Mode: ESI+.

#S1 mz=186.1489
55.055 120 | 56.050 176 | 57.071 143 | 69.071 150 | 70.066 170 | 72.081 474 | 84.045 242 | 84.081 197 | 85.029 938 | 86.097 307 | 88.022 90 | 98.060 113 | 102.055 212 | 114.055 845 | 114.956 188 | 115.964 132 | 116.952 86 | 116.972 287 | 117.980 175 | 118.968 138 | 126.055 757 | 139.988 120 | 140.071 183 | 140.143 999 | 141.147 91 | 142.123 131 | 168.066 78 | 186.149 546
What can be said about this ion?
C10H20NO2+; most likely C10H19NO2 as [M+H]+. No structure assigned. (p = 0.88). Retention 280 s.
Assigned peaks: 55.055 C4H7+ (C6H13NO2 lost); 56.050 C3H6N+ (C7H14O2 lost); 57.071 C4H9+ (C6H11NO2 lost); 69.071 C5H9+ (C5H11NO2 lost); 70.066 C4H8N+ (C6H12O2 lost); 72.081 C4H10N+ (C6H10O2 lost); 84.045 C4H6NO+ (C6H14O lost); 84.081 C5H10N+ (C5H10O2 lost); 85.029 C4H5O2+ (C6H15N lost); 86.097 C5H12N+ (C5H8O2 lost); 98.060 C5H8NO+ (C5H12O lost); 102.055 C4H8NO2+ (C6H12 lost); 114.055 C5H8NO2+ (C5H12 lost); 140.143 C9H18N+ (CH2O2 lost); 142.123 C8H16NO+ (C2H4O lost); 186.149 precursor

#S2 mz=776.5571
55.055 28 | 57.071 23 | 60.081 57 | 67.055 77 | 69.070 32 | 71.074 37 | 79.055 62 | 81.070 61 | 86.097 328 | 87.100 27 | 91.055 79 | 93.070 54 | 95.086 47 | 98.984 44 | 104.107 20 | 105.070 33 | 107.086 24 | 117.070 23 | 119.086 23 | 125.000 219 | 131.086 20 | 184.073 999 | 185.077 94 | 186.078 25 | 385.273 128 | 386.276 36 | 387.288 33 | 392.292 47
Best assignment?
Tentative composition C45H79NO7P+. Likely class: Glycerophospholipids. (p = 0.85). Retention 281 s.
Assigned peaks: 60.081 C3H10N+; 67.055 C5H7+; 79.055 C6H7+; 81.070 C6H9+; 86.097 C5H12N+; 91.055 C7H7+; 93.070 C7H9+; 95.086 C7H11+; 98.984 H4O4P+; 125.000 C2H6O4P+; 184.073 C5H15NO4P+; 392.292 C20H43NO4P+

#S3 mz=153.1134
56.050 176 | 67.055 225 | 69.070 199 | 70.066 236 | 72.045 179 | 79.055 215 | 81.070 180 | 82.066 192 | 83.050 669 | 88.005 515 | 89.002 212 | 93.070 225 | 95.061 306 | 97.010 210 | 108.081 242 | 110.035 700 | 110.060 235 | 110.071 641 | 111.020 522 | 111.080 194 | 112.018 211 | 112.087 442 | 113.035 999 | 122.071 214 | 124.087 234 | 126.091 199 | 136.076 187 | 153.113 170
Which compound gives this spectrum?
Tentative composition C7H13N4+. Retention 275 s.

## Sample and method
Species: Mus musculus
Instrument: Q Exactive Plus
Sample metadata: time: 17 days after infection; strain: C3H/HeJ; treatment: infected, vehicle (water); health: acute Chagas disease; method: C8 column, positive mode, Q Exactive Plus; material: liver
Data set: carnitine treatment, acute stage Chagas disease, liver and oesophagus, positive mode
